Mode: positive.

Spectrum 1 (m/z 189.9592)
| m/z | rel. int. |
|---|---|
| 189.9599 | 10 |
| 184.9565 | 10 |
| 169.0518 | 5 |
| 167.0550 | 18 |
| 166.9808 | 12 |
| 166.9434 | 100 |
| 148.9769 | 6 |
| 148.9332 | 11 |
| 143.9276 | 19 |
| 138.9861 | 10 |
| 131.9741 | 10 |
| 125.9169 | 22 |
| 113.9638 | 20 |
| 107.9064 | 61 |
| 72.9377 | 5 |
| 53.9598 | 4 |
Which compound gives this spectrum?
Likely inorganic or metal-containing ion. Confidence 0.80. Observed at 1.9 min.

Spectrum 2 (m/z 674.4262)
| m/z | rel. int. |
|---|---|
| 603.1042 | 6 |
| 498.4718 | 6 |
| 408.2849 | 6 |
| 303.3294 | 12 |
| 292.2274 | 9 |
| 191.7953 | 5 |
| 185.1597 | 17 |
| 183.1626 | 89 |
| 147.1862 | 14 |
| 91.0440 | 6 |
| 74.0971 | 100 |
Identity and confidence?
Tentative formulas, best first: C38H60NO9+, score 0.30. Fragments with one fitting formula: 74.0971 C4H12N+. Observed at 2.3 min.

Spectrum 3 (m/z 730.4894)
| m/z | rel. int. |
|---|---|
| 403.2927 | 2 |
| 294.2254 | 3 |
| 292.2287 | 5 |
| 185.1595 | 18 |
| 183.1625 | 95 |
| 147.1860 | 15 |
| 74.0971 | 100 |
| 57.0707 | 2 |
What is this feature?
Tentative formulas, best first: C42H68NO9+, score 0.45. Fragments with one fitting formula: 74.0971 C4H12N+. Observed at 2.8 min.

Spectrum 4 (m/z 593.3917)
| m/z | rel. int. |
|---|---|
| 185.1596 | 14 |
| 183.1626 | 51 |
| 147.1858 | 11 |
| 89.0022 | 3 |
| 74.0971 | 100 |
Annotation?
Tentative composition C26H58NO13+. What was isolated is the M+1 isotope of that ion. Confidence 0.53. Observed at 3.7 min.

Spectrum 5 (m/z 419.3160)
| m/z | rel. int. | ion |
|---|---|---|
| 303.3236 | 15 |  |
| 149.0235 | 93 | C8H5O3+ |
| 85.1018 | 46 | C6H13+ |
| 74.0976 | 7 |  |
| 71.0862 | 100 | C5H11+ |
| 66.0727 | 6 |  |
| 57.0706 | 44 | C4H9+ |
Which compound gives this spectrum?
C26H43O4+; most likely C26H42O4 as [M+H]+. No structure assigned. Confidence 0.97. Observed at 3.8 min.
Possible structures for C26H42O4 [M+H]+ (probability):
  Diisononyl phthalate, CC(C)CCCCCCOC(=O)c1ccccc1C(=O)OCCCCCCC(C)C, p=0.30
  Bis(3,5,5-trimethylhexyl) phthalate, CC(CCOC(=O)c1ccccc1C(=O)OCCC(C)CC(C)(C)C)CC(C)(C)C, p=0.05
  bis(2,4-dimethylheptyl) benzene-1,2-dicarboxylate, CCCC(C)CC(C)COC(=O)c1ccccc1C(=O)OCC(C)CC(C)CCC, p=0.03
  other, p=0.62

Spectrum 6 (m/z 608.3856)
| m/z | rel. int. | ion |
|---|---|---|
| 221.5095 | 14 |  |
| 196.6606 | 7 |  |
| 137.7020 | 5 |  |
| 133.0864 | 38 | C6H13O3+ from *CCOCCOCCO |
| 99.7151 | 5 |  |
| 89.0603 | 100 | C4H9O2+ from *CCOCCO |
| 87.0444 | 8 | C4H7O2+ |
| 55.1586 | 6 |  |
Annotation?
C26H54O14, seen as [M+NH4]+; assigned to HO-PEG13-OH, OCCOCCOCCOCCOCCOCCOCCOCCOCCOCCOCCOCCOCCO. Likely class: Organooxygen compounds. Confidence 0.97. Observed at 3.9 min.
Possible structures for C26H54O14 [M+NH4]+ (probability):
  HO-PEG13-OH, OCCOCCOCCOCCOCCOCCOCCOCCOCCOCCOCCOCCOCCO, p=0.97
  other, p=0.03

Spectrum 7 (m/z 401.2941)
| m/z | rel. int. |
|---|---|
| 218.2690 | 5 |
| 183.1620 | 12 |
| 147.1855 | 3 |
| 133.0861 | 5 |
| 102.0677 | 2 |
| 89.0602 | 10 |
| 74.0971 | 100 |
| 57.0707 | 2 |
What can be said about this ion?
Fragments with one fitting formula: 89.0602 C4H9O2+, 74.0971 C4H12N+. Observed at 4.8 min.

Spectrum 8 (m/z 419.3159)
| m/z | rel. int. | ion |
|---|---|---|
| 303.3271 | 23 |  |
| 208.1893 | 7 |  |
| 149.0235 | 88 | C8H5O3+ |
| 139.1327 | 8 |  |
| 85.1016 | 51 | C6H13+ |
| 71.0862 | 100 | C5H11+ |
| 63.9427 | 7 |  |
| 57.0706 | 57 | C4H9+ |
Which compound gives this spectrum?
C26H43O4+; most likely C26H42O4 as [M+H]+. No structure assigned. Confidence 0.97. Observed at 5.0 min.
Possible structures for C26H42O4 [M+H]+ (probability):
  Diisononyl phthalate, CC(C)CCCCCCOC(=O)c1ccccc1C(=O)OCCCCCCC(C)C, p=0.30
  Bis(3,5,5-trimethylhexyl) phthalate, CC(CCOC(=O)c1ccccc1C(=O)OCCC(C)CC(C)(C)C)CC(C)(C)C, p=0.05
  bis(2,4-dimethylheptyl) benzene-1,2-dicarboxylate, CCCC(C)CC(C)COC(=O)c1ccccc1C(=O)OCC(C)CC(C)CCC, p=0.03
  other, p=0.62

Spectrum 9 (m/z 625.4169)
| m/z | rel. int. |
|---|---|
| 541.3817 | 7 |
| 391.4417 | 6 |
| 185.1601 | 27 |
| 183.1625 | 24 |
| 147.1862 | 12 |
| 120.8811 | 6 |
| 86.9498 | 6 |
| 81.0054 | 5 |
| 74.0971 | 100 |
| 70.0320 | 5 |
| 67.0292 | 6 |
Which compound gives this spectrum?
Fragments with one fitting formula: 74.0971 C4H12N+, 67.0292 C3H3N2+. Observed at 5.3 min.

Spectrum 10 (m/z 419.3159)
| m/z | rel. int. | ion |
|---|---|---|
| 303.3235 | 13 |  |
| 252.2534 | 7 |  |
| 216.9488 | 26 |  |
| 216.9221 | 28 |  |
| 207.8021 | 7 |  |
| 198.8024 | 7 |  |
| 149.0235 | 90 | C8H5O3+ |
| 112.8976 | 7 |  |
| 104.0825 | 7 |  |
| 85.1019 | 44 | C6H13+ |
| 74.0968 | 9 |  |
| 71.0862 | 100 | C5H11+ |
| 57.0706 | 49 | C4H9+ |
Identity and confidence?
C26H43O4+; most likely C26H42O4 as [M+H]+. No structure assigned. Confidence 0.94. Observed at 5.8 min.
Possible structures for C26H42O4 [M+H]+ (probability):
  Diisononyl phthalate, CC(C)CCCCCCOC(=O)c1ccccc1C(=O)OCCCCCCC(C)C, p=0.30
  Bis(3,5,5-trimethylhexyl) phthalate, CC(CCOC(=O)c1ccccc1C(=O)OCCC(C)CC(C)(C)C)CC(C)(C)C, p=0.05
  bis(2,4-dimethylheptyl) benzene-1,2-dicarboxylate, CCCC(C)CC(C)COC(=O)c1ccccc1C(=O)OCC(C)CC(C)CCC, p=0.03
  other, p=0.62

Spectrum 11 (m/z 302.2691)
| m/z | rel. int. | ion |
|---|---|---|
| 302.2697 | 100 | C17H36NO3+ precursor |
| 256.2641 | 30 | C16H34NO+ |
| 230.2472 | 17 |  |
| 216.9142 | 5 |  |
| 123.9296 | 4 |  |
| 122.9814 | 4 |  |
| 88.0762 | 18 | C4H10NO+ |
| 73.0290 | 19 | C3H5O2+ |
| 70.0835 | 5 |  |
| 70.0658 | 5 | C4H8N+ |
What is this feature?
C17H36NO3+; most likely C17H35NO3 as [M+H]+. No structure assigned. Confidence 0.72. Observed at 7.3 min.

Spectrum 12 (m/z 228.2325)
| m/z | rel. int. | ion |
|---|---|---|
| 228.2324 | 100 | C14H30NO+ precursor |
| 181.9512 | 6 |  |
| 175.1480 | 7 |  |
| 163.9403 | 7 |  |
| 141.9995 | 3 |  |
| 133.1016 | 5 |  |
| 116.1079 | 3 | C6H14NO+ |
| 109.1015 | 14 | C8H13+ |
| 97.1015 | 4 | C7H13+ |
| 95.0862 | 20 | C7H11+ |
| 83.0859 | 11 | C6H11+ |
| 81.0703 | 11 | C6H9+ |
| 72.9378 | 3 |  |
| 69.0707 | 3 | C5H9+ |
| 67.0547 | 4 | C5H7+ |
| 57.0705 | 4 | C4H9+ |
| 55.9351 | 3 |  |
| 55.0549 | 4 | C4H7+ |
Annotation?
C14H30NO+; most likely C14H29NO as [M+H]+. No structure assigned. Confidence 0.81. Observed at 7.3 min.

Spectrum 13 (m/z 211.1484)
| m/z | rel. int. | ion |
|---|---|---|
| 211.1480 | 100 | C16H19+ precursor |
| 169.1016 | 49 | C13H13+ |
| 155.0861 | 14 | C12H11+ |
| 153.0914 | 43 |  |
| 141.0699 | 39 | C11H9+ |
| 127.0754 | 23 |  |
| 123.1170 | 21 | C9H15+ |
| 123.0806 | 58 |  |
| 109.1017 | 38 | C8H13+ |
| 109.0651 | 14 |  |
| 98.9846 | 41 |  |
| 95.0858 | 38 | C7H11+ |
| 81.0706 | 32 | C6H9+ |
| 71.0862 | 38 | C5H11+ |
| 69.0707 | 30 | C5H9+ |
| 67.0550 | 13 | C5H7+ |
| 57.0706 | 31 | C4H9+ |
| 55.0549 | 13 | C4H7+ |
What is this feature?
The ion is C16H19+. This scan alone may not settle the call. Confidence 0.94. Observed at 9.8 min.

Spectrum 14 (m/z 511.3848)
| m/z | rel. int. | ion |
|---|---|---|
| 479.4509 | 5 |  |
| 177.1108 | 5 |  |
| 133.0859 | 25 | C6H13O3+ |
| 89.0603 | 100 | C4H9O2+ |
| 87.0444 | 6 | C4H7O2+ |
| 85.1019 | 26 | C6H13+ |
| 73.0656 | 9 | C4H9O+ |
| 72.9172 | 5 |  |
| 71.0861 | 21 | C5H11+ |
| 57.0706 | 33 | C4H9+ |
Annotation?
[M+H]+ of C26H54O9; a weak lead is CCCCCCCCCCOCCOCCOCCOCCOCCOCCOCCOCCO or something close to it. Confidence 0.62. Observed at 9.9 min.
Possible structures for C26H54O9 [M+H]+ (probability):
  CCCCCCCCCCOCCOCCOCCOCCOCCOCCOCCOCCO, p=0.62
  other, p=0.38

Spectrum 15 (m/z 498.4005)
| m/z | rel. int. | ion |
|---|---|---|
| 177.1124 | 8 | C8H17O4+ |
| 133.0862 | 42 | C6H13O3+ |
| 117.0910 | 6 | C6H13O2+ |
| 89.0602 | 100 | C4H9O2+ |
| 85.1021 | 23 | C6H13+ |
| 83.9454 | 4 |  |
| 74.0971 | 11 |  |
| 71.0860 | 24 | C5H11+ |
| 57.0706 | 34 | C4H9+ |
Best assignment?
[M+NH4]+ of C25H52O8; a weak lead is CCCCCCCCCCCOCCOCCOCCOCCOCCOCCOCCO or something close to it. Likely class: Organooxygen compounds. Confidence 0.69. Observed at 10.2 min.
Possible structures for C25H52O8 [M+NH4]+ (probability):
  CCCCCCCCCCCOCCOCCOCCOCCOCCOCCOCCO, p=0.69
  other, p=0.31

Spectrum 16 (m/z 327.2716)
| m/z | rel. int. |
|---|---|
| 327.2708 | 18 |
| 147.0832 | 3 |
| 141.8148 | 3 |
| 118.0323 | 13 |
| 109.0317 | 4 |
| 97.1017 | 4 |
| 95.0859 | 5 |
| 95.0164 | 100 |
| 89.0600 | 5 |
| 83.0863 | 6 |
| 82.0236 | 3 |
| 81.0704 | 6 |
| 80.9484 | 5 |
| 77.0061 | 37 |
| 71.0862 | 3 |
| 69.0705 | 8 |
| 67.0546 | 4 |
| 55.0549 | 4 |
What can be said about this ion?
Fragments with one fitting formula: 89.0600 C4H9O2+, 83.0863 C6H11+, 81.0704 C6H9+, 69.0705 C5H9+. Observed at 10.5 min.

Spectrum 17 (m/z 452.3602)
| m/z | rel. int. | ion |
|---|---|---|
| 303.3236 | 6 |  |
| 239.1492 | 12 | C10H23O6+ |
| 217.7897 | 18 |  |
| 195.1232 | 5 | C8H19O5+ |
| 177.1129 | 6 | C8H17O4+ |
| 133.0861 | 34 | C6H13O3+ |
| 97.1016 | 4 |  |
| 89.0603 | 100 | C4H9O2+ |
| 85.1015 | 22 | C6H13+ |
| 74.0971 | 33 |  |
| 73.0656 | 6 | C4H9O+ |
| 73.0290 | 79 | C3H5O2+ |
| 71.0862 | 31 | C5H11+ |
| 57.0706 | 33 | C4H9+ |
Best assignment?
Tentative composition C23H50NO7+. Confidence 0.53. Observed at 10.8 min.

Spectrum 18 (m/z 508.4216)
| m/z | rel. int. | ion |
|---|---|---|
| 308.3634 | 5 |  |
| 303.3359 | 10 |  |
| 225.9082 | 4 |  |
| 194.8817 | 5 |  |
| 155.0382 | 4 |  |
| 84.9324 | 5 |  |
| 74.0971 | 100 | C4H12N+ |
| 57.0706 | 10 | C4H9+ |
Which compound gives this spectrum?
Tentative composition C27H58NO7+. Another ion of the same compound would help confirm this. Confidence 0.64. Observed at 10.8 min.

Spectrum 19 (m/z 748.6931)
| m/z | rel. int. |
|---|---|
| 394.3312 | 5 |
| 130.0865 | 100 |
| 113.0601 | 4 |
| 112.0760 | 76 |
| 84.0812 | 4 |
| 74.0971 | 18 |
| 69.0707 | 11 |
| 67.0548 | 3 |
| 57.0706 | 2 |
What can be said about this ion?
Tentative formulas, best first: C46H90N3O4+, score 0.36. Fragments with one fitting formula: 130.0865 C6H12NO2+, 112.0760 C6H10NO+, 74.0971 C4H12N+. Observed at 10.9 min.

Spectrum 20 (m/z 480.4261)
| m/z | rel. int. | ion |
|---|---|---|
| 427.2990 | 5 |  |
| 303.3220 | 5 |  |
| 294.3548 | 5 |  |
| 234.0654 | 4 |  |
| 133.0862 | 6 |  |
| 119.1064 | 4 | C6H15O2+ |
| 89.0601 | 12 |  |
| 74.0971 | 100 |  |
| 57.0705 | 7 | C4H9+ |
Annotation?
Tentative composition C26H58NO6+. Likely class: Organooxygen compounds. Confidence 0.87. Observed at 10.9 min.

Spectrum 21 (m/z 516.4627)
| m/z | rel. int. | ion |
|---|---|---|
| 364.1564 | 4 |  |
| 248.1960 | 4 |  |
| 219.9157 | 12 |  |
| 185.1598 | 12 |  |
| 183.1639 | 4 |  |
| 162.0945 | 4 |  |
| 158.9017 | 5 |  |
| 85.0471 | 4 |  |
| 75.1005 | 5 |  |
| 74.0971 | 100 | C4H12N+ |
| 57.0706 | 5 | C4H9+ |
Best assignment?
Tentative composition C30H62NO5+. This scan alone may not settle the call. Confidence 0.81. Observed at 11.1 min.

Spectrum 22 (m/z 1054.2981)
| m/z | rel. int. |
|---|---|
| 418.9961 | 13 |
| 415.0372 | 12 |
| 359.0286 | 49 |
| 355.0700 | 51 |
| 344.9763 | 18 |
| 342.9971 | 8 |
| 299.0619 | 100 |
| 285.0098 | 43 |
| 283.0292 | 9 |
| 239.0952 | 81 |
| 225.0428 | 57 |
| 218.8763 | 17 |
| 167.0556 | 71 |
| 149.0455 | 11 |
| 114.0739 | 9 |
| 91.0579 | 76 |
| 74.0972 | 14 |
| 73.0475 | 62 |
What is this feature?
Likely siloxane background ion. Confidence 0.95. Observed at 11.2 min.

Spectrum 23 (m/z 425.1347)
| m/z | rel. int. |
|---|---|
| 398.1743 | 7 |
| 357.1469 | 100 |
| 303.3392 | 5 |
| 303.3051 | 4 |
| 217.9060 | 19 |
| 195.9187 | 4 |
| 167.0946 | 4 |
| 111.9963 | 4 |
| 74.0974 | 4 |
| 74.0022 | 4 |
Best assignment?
Tentative formulas, best first: C22H21N2O7+, score 0.43. Observed at 11.5 min.

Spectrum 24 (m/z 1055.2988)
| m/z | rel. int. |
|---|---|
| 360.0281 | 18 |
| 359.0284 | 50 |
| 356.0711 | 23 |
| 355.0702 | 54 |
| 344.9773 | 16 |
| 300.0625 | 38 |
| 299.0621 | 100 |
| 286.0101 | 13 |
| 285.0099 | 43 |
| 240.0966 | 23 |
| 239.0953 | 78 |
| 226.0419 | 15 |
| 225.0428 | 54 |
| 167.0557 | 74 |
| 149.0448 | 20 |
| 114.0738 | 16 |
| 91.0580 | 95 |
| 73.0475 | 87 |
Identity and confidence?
Likely siloxane background ion. Confidence 0.95. Observed at 11.6 min.

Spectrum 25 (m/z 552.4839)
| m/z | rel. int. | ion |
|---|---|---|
| 358.1497 | 8 |  |
| 303.3357 | 8 |  |
| 217.0789 | 25 |  |
| 177.1124 | 6 |  |
| 133.0860 | 38 |  |
| 130.0860 | 5 |  |
| 99.1173 | 5 | C7H15+ |
| 97.1019 | 7 | C7H13+ |
| 89.0603 | 100 |  |
| 85.1017 | 18 | C6H13+ |
| 74.0972 | 17 |  |
| 73.0654 | 4 |  |
| 71.0863 | 29 | C5H11+ |
| 60.0380 | 4 |  |
| 57.0706 | 31 | C4H9+ |
What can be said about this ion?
[M+NH4]+ of C30H62O7; a weak lead is CCCCCCCCCCCCCCCCCCOCCOCCOCCOCCOCCOCCO or something close to it. Confidence 0.63. Observed at 11.9 min.
Possible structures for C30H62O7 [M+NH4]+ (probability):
  CCCCCCCCCCCCCCCCCCOCCOCCOCCOCCOCCOCCO, p=0.63
  other, p=0.37

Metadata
MS platform: Q Exactive HF
Sample metadata: method: LC-MS/MS positive mode, Q Exactive HF; run type: blank
Study: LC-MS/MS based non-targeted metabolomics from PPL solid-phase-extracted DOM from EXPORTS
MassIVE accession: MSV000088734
